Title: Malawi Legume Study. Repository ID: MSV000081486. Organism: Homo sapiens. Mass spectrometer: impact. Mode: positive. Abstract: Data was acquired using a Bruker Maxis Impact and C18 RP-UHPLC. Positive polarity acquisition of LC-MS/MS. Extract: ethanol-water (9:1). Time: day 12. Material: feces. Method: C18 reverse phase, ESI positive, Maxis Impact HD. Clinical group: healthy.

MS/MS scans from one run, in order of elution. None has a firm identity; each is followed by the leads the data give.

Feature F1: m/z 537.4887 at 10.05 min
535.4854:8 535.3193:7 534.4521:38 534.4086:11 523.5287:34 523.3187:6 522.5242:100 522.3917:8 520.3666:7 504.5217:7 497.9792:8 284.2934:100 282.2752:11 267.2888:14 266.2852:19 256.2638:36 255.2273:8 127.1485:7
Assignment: Ion formula probably C34H65O4+. This scan alone may not settle the call. Some main peaks are unassigned, so the spectrum may be mixed.

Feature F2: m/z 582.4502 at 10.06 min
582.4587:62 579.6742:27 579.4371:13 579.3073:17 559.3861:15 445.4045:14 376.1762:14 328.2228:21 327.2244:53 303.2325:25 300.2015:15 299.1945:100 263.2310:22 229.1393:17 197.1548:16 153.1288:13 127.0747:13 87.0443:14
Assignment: Small ions: 153.1288 C10H17O+, 87.0443 C4H7O2+.

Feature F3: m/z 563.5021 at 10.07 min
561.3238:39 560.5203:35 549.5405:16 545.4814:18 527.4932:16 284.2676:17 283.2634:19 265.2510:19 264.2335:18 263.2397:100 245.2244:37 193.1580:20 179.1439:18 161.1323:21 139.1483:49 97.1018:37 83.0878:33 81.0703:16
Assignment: Ion formula probably C36H67O4+. This scan alone may not settle the call. Some main peaks are unassigned, so the spectrum may be mixed.

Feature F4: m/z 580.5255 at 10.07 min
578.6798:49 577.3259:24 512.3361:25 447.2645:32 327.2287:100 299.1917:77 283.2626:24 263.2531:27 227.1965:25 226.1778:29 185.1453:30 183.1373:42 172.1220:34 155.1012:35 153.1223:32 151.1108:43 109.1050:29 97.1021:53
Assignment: Ion formula probably C36H70NO4+. This scan alone may not settle the call. Some main peaks are unassigned, so the spectrum may be mixed.

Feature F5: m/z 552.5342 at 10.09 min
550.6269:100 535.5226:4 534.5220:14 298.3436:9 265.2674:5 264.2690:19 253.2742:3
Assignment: Ion formula probably C35H70NO3+. Some main peaks are unassigned, so the spectrum may be mixed.

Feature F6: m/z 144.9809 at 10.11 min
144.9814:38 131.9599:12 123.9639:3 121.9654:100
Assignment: Likely inorganic or metal-containing ion. This scan alone may not settle the call. Confidence 0.67.

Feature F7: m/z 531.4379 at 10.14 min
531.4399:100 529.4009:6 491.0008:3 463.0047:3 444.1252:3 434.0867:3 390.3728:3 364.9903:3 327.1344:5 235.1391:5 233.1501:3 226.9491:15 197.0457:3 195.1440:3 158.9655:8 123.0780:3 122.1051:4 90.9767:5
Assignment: Ion formula probably C32H60NaO4+. Another ion of the same compound would help confirm this.

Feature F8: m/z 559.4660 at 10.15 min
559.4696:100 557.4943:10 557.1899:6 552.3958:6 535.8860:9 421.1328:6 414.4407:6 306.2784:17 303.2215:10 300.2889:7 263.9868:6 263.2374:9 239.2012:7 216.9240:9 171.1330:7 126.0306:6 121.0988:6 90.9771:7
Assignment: Ion formula probably C34H64NaO4+. Another ion of the same compound would help confirm this.

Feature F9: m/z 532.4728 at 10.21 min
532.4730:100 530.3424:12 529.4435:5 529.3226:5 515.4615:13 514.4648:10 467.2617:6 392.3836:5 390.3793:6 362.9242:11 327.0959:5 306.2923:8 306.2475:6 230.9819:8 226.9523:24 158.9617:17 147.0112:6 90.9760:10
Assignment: Ion formula probably C34H62NO3+. This scan alone may not settle the call.

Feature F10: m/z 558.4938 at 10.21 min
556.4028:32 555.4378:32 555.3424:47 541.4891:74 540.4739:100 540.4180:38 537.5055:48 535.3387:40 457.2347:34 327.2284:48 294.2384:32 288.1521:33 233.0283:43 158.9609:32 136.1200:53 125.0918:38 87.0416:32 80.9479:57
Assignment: Ion formula probably C36H64NO3+. This scan alone may not settle the call.

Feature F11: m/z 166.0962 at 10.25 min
166.0975:100[C8H12N3O+ (precursor)] 151.0051:2 137.1084:2 125.0940:5 125.0714:8[C6H9N2O+ loss of C2H3N] 124.0871:64[C6H10N3+ loss of C2H2O] 122.0500:3 110.0814:2 109.0751:2 84.0445:3[C4H6NO+ loss of C4H6N2] 81.0426:3 79.0275:3[C4H3N2+ loss of C4H9NO]
Assignment: C8H12N3O+; most likely C8H11N3O as [M+H]+. No structure assigned. Confidence 0.87.
Ranked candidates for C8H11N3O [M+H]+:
  CC(=O)Nc1ccc(C)c(N)n1 (in silico) (8%)
  CC(=O)Nc1cc(C)cc(N)n1 (in silico) (4%)
  CC(=O)Nc1nc(N)ccc1C (in silico) (3%)
  something else (85%)

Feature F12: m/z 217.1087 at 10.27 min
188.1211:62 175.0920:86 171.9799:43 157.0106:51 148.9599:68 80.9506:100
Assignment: Likely inorganic or metal-containing ion. This scan alone may not settle the call. Confidence 0.77.

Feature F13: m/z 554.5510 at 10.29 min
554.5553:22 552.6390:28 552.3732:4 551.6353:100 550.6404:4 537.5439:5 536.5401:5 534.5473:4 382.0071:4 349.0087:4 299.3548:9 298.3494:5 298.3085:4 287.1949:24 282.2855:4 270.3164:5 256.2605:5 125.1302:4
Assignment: Ion formula probably C35H72NO3+. This scan alone may not settle the call. Some main peaks are unassigned, so the spectrum may be mixed.

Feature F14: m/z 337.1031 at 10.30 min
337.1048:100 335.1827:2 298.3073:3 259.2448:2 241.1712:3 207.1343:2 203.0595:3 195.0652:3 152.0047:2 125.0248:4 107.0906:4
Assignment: Ion formula probably C18H18NaO5+. This scan alone may not settle the call.

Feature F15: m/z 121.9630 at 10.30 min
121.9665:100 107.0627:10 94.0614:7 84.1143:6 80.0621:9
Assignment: Likely inorganic or metal-containing ion. This scan alone may not settle the call. Confidence 0.58.
